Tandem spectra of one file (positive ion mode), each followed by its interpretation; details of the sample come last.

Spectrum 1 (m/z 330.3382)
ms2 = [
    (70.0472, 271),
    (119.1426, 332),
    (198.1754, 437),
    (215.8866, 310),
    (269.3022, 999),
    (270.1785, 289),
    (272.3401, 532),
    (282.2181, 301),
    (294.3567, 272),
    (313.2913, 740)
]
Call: Ion formula C20H44NO2+; adduct and structure open. Some main peaks are unassigned, so the spectrum may be mixed. Eluted at 24.9 min.

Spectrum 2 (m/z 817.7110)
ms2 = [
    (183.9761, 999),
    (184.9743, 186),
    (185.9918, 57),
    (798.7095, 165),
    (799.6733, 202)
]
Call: Ion formula probably C47H96N2O6P+. What was isolated is the M+2 isotope of that ion. Eluted at 24.5 min.

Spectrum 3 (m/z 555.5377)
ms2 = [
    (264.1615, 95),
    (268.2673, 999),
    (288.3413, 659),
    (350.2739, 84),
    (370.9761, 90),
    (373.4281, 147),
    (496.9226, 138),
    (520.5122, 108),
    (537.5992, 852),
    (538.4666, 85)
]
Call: Ion formula probably C35H71O4+. This ion alone may not settle the call. Some main peaks are unassigned, so the spectrum may be mixed. Eluted at 24.4 min.

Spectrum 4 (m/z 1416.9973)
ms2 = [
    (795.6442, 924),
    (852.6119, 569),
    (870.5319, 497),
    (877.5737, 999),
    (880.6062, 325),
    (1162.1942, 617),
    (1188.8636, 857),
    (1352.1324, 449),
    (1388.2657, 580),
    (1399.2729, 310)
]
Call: Ion formula probably C77H144NO17P2+. Eluted at 24.7 min.

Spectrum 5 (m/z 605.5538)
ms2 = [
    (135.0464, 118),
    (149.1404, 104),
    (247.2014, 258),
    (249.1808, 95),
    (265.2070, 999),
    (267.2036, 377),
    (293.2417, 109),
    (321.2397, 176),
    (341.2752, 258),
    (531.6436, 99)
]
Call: Ion formula probably C39H73O4+. Some main peaks are unassigned, so the spectrum may be mixed. Eluted at 24.5 min.

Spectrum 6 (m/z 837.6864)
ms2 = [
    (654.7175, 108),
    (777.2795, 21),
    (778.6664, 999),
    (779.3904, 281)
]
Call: Ion formula probably C47H95N2NaO6P+. A better scan would help confirm this. Eluted at 24.4 min.

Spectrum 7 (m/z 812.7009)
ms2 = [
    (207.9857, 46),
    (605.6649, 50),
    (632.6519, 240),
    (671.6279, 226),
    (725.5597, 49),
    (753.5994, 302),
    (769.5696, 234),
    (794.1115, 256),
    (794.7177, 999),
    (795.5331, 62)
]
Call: Ion formula C48H94NO8+; adduct and structure open. A better scan would help confirm this. Some main peaks are unassigned, so the spectrum may be mixed. Eluted at 24.7 min.

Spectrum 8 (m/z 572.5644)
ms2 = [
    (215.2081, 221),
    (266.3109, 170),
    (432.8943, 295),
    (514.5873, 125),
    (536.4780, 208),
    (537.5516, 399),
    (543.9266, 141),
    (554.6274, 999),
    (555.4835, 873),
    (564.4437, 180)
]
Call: Ion formula probably C35H74NO4+. A better scan would help confirm this. Eluted at 24.6 min.

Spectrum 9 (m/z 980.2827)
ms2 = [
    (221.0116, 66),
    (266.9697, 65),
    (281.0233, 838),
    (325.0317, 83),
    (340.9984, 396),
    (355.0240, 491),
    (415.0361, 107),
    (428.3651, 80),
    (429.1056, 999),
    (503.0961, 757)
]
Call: Likely siloxane background ion. A better scan would help confirm this. Eluted at 24.9 min.

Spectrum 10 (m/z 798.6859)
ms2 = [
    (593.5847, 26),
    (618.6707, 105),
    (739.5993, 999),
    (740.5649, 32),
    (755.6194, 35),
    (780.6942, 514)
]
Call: Ion formula probably C47H92NO8+. A better scan would help confirm this. Eluted at 24.2 min.

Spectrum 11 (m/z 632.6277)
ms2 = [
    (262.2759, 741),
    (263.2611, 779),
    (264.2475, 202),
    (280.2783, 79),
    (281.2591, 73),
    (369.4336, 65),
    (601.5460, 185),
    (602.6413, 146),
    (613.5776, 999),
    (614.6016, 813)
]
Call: Ion formula probably C42H80NO2+. What was isolated is the M+2 isotope of that ion. Eluted at 24.8 min.

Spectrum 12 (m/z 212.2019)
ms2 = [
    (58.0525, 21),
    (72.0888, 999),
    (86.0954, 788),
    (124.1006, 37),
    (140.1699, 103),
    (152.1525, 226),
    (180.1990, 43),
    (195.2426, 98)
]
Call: Ion formula probably C13H26NO+. A better scan would help confirm this. Some main peaks are unassigned, so the spectrum may be mixed. Eluted at 24.8 min.

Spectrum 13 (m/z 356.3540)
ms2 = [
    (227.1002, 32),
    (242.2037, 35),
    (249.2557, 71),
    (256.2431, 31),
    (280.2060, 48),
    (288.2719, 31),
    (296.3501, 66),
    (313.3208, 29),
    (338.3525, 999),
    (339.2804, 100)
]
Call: Ion formula C22H46NO2+; adduct and structure open. Some main peaks are unassigned, so the spectrum may be mixed. Eluted at 24.1 min.

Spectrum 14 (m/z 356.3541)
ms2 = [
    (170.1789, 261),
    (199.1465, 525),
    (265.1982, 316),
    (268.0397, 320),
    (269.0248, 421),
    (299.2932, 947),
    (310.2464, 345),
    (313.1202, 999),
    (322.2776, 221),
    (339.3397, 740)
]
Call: Ion formula probably C22H46NO2+. Eluted at 24.7 min.

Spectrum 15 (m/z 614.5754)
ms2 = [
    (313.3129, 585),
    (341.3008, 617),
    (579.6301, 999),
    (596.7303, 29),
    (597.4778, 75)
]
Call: Ion formula probably C37H76NO5+. Some main peaks are unassigned, so the spectrum may be mixed. Eluted at 24.4 min.

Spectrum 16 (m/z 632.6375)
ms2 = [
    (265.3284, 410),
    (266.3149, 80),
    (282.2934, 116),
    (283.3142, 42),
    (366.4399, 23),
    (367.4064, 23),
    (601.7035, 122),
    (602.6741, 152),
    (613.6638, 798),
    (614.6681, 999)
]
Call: Likely inorganic or metal-containing ion. Eluted at 24.7 min.

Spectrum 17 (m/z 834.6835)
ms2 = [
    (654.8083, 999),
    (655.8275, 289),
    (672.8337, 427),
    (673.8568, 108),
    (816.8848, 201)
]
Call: Ion formula probably C48H93NNaO8+. This ion alone may not settle the call. Eluted at 24.6 min.

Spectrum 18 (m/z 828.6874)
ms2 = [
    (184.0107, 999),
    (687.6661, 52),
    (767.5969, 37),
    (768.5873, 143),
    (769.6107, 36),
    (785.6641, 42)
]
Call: Ion formula probably C48H95NO7P+. A better scan would help confirm this. Some main peaks are unassigned, so the spectrum may be mixed. Eluted at 24.2 min.

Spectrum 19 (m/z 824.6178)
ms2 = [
    (661.6293, 40, "C40H86O4P+ loss of C5H2NNaO4"),
    (683.6056, 370),
    (701.6187, 45),
    (765.6075, 38),
    (781.5984, 999),
    (782.2079, 415)
]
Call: Ion C45H88NNaO8P+, likely [M+Na]+ of C45H88NO8P; structure open. A better scan would help confirm this. Eluted at 24.6 min.

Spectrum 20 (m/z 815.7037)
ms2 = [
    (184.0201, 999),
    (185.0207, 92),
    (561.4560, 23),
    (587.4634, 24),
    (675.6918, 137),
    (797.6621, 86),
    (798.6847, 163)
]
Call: Ion formula probably C47H96N2O6P+. A better scan would help confirm this. Eluted at 24.8 min.

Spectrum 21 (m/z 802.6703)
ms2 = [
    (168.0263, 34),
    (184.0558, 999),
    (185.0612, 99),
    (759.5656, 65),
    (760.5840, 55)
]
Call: Ion formula probably C46H93NO7P+. A better scan would help confirm this. Eluted at 24.1 min.

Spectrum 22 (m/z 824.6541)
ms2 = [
    (146.9827, 581, "C2H5NaO4P+"),
    (184.0744, 61),
    (619.6061, 461, "C41H79O3+"),
    (640.6038, 112, "C41H79NNaO2+ loss of C5H13O5P"),
    (641.5917, 289, "C43H77O3+ loss of C3H15NNaO4P"),
    (764.5934, 55),
    (765.5817, 999, "C43H83NaO7P+ loss of C3H9N"),
    (824.6608, 149, "C46H92NNaO7P+ (precursor)")
]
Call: Ion formula probably C46H92NNaO7P+. Eluted at 24.2 min.

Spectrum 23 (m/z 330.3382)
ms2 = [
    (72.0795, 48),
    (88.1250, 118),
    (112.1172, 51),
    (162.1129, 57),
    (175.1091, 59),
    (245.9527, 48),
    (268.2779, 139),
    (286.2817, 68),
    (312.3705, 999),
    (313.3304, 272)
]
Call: Ion formula probably C20H44NO2+. Some main peaks are unassigned, so the spectrum may be mixed. Eluted at 24.1 min.

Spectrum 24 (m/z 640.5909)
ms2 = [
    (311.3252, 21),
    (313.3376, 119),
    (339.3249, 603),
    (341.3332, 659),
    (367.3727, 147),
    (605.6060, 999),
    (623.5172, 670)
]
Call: Ion formula probably C39H78NO5+. Some main peaks are unassigned, so the spectrum may be mixed. Eluted at 24.5 min.

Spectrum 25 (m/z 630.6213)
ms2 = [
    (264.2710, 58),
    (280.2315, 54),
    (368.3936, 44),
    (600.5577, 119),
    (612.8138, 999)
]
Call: Ion formula probably C42H80NO2+. Some main peaks are unassigned, so the spectrum may be mixed. Eluted at 24.8 min.

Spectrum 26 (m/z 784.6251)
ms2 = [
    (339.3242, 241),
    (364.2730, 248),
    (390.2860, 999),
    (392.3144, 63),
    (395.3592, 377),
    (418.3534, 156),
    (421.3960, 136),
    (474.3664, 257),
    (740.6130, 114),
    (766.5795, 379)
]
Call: Ion formula probably C45H87NO7P+. Eluted at 24.1 min.

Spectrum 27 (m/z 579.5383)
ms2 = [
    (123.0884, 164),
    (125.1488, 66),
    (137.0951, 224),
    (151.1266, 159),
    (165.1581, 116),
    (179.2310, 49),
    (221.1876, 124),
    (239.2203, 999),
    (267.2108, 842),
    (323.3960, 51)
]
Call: Ion formula C37H71O4+; adduct and structure open. A better scan would help confirm this. Eluted at 24.4 min.

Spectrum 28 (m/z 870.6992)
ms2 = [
    (184.0161, 999, "C7H7NO3P+"),
    (606.5293, 23),
    (809.7698, 22),
    (810.6852, 113),
    (811.6667, 71),
    (870.7104, 108)
]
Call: A weak lead: PC 42:2, C50H96NO8P, [M+H]+. Eluted at 24.5 min.

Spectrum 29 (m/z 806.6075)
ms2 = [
    (95.0861, 153, "C7H11+"),
    (109.1018, 118, "C8H13+"),
    (120.9668, 681),
    (145.9987, 144, "C2H6NNaO3P+"),
    (164.0093, 999, "C2H8NNaO4P+"),
    (307.3014, 400, "C21H39O+"),
    (495.2873, 322, "C25H45NaO6P+"),
    (643.6058, 240),
    (665.5880, 349, "C43H78NaO3+ loss of C2H8NO4P"),
    (763.5652, 835, "C43H81NaO7P+ loss of C2H5N")
]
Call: Ion formula probably C45H86NNaO7P+. Class: Glycerophospholipids. Eluted at 24.3 min.

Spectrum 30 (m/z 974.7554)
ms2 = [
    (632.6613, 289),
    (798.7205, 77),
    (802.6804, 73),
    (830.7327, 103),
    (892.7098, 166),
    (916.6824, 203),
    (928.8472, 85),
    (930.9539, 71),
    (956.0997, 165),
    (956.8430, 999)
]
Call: Ion formula probably C54H104NO13+. A better scan would help confirm this. Eluted at 24.2 min.

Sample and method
Species: Homo sapiens
Acquired on: LTQ Orbitrap Velos
Sample: time: 48 h; treatment: viral protein orf7a plasmid; strain: HEK293T; material: cells
Dataset: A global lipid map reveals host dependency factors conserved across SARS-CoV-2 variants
